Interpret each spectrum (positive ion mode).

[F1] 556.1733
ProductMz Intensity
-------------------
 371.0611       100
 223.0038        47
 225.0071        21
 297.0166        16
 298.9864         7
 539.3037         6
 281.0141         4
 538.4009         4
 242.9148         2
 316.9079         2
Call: Likely siloxane background ion. A better scan would help confirm this. Confidence 0.93. Elutes at 11.2 min.

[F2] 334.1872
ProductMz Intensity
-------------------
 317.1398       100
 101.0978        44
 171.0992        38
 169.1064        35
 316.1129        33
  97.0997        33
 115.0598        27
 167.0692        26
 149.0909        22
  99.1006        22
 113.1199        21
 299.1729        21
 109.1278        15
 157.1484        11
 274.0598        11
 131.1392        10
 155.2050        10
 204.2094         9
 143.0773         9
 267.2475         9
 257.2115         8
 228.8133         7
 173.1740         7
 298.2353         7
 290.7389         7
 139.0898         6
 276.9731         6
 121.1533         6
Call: By mass alone: 149.0909 C5H13N2O3+, 101.0978 C6H13O+, 97.0997 C7H13+. No formula scored well. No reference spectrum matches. Elutes at 11.5 min.

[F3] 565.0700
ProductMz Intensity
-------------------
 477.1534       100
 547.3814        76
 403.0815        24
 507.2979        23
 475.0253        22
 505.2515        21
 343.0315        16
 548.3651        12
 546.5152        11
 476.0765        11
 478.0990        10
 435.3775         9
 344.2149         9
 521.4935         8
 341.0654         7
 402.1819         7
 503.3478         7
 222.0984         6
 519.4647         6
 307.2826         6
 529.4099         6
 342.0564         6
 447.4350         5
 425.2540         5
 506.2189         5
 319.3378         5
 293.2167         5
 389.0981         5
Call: Likely siloxane background ion. A better scan would help confirm this. Confidence 0.93. Elutes at 14.2 min.

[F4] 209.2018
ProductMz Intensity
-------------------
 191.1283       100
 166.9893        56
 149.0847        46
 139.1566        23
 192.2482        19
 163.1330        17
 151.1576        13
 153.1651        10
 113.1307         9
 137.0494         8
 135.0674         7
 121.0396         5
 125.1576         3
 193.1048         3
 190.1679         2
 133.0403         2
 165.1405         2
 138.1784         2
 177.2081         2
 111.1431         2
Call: By mass alone: 153.1651 C11H21+. No formula scored well. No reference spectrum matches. Elutes at 12.8 min.

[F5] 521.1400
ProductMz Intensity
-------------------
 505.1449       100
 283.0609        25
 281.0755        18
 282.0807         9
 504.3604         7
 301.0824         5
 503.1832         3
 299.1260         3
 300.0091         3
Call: Tentative formulas, best first: C23H25N2O12+ (84% of fragment height). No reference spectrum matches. Elutes at 11.1 min.

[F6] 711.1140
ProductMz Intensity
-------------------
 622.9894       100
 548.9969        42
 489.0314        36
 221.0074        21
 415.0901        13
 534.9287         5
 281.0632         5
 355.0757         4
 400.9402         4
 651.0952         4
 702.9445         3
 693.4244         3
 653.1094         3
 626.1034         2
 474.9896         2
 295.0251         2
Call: Likely siloxane background ion. A better scan would help confirm this. Confidence 0.93. Elutes at 13.5 min.

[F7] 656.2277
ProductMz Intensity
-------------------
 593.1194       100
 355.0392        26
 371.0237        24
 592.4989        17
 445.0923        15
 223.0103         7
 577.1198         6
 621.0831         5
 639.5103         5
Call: Likely siloxane background ion. A better scan would help confirm this. Confidence 0.93. Elutes at 14.0 min.

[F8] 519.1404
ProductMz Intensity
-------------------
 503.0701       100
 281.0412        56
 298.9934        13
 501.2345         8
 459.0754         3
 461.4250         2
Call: Likely siloxane background ion. A better scan would help confirm this. Confidence 0.93. Elutes at 12.1 min.

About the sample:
MS platform: LTQ Velos ETD
Sample: run type: blank; method: lipidomics LC-MS/MS positive mode
Data set: Undiagnosed Disease Network Study Results, CSF lipidomics and metabolomics
Tags: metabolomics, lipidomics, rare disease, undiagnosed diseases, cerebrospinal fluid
